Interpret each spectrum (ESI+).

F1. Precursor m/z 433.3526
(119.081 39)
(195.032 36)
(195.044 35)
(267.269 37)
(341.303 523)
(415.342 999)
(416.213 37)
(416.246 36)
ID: Tentative composition C24H49O6+. This ion alone may not settle the call. Confidence 0.61. Elutes at 208 s.
Peak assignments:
415.342 C24H47O5+ (loss of H2O)

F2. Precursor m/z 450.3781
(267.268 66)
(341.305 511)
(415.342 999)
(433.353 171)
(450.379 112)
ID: [M+NH4]+ of C24H48O6; a weak lead is 3-(2,3-Dihydroxypropoxy)-2-hydroxypropyl stearate, CCCCCCCCCCCCCCCCCC(=O)OCC(O)COCC(O)CO or something close to it. Likely class: Glycerolipids. Confidence 0.65. Elutes at 205 s.
Peak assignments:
341.305 C21H41O3+
415.342 C24H47O5+ (loss of H2O + NH3)
433.353 C24H49O6+ (loss of NH3)
450.379 precursor
Ranked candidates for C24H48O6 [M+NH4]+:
0.65 3-(2,3-Dihydroxypropoxy)-2-hydroxypropyl stearate, CCCCCCCCCCCCCCCCCC(=O)OCC(O)COCC(O)CO
0.09 CC(C)CCCCCCCCCCCCCCC(=O)OCC(O)COCC(O)CO
0.04 CCCCCCCCCCCCCCCCCC(=O)OC(CO)COCC(O)CO
0.04 [2-(2,3-dihydroxypropoxy)-3-hydroxypropyl] octadecanoate, CCCCCCCCCCCCCCCCCC(=O)OCC(CO)OCC(O)CO
0.18 none of these

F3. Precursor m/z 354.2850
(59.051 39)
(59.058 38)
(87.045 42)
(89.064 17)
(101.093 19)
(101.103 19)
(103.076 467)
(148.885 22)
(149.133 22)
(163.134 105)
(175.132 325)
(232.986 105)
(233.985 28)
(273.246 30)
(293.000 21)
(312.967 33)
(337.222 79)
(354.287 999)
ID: [M+NH4]+ of C17H36O6; best candidate, uncertain: CCCCOCCOCCOCOCCOCCOCCCC. A better scan would help confirm this. Confidence 0.54. Elutes at 208 s.
Peak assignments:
103.076 C5H11O2+
149.133 C11H17+
163.134 C8H19O3+
175.132 C9H19O3+
354.287 precursor
Ranked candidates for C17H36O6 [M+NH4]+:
0.54 CCCCOCCOCCOCOCCOCCOCCCC
0.46 none of these

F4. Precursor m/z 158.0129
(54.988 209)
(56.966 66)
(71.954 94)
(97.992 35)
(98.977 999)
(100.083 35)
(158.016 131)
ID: Likely inorganic or metal-containing ion. Confidence 0.80. Elutes at 211 s.

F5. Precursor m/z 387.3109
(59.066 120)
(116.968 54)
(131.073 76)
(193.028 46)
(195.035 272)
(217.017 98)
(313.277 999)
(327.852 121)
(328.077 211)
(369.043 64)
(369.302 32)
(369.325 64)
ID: Tentative composition C22H43O5+. A better scan would help confirm this. Elutes at 212 s.

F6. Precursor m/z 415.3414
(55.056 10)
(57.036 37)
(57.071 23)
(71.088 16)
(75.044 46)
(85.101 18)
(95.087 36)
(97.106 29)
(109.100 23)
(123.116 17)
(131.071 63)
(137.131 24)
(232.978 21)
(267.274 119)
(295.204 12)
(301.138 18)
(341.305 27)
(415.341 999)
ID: Tentative composition C24H47O5+. A better scan would help confirm this. Elutes at 205 s.

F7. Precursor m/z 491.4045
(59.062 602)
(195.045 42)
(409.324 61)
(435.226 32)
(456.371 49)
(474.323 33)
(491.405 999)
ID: The ion is C26H55N2O6+. This ion alone may not settle the call. Elutes at 206 s.

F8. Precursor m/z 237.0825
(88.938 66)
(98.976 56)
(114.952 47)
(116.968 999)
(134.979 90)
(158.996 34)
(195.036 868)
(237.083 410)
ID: Likely calcium adduct ion: CaC8H21O3S+. Confidence 0.93. Elutes at 207 s.

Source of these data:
Organism or sample type: Homo sapiens
Method: positive mode QTOF
Clinical group: healthy control
Material: fasted plasma
Dataset: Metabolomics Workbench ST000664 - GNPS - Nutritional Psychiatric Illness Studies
Tags: Metabolomics Workbench, ST000664, MS analysis
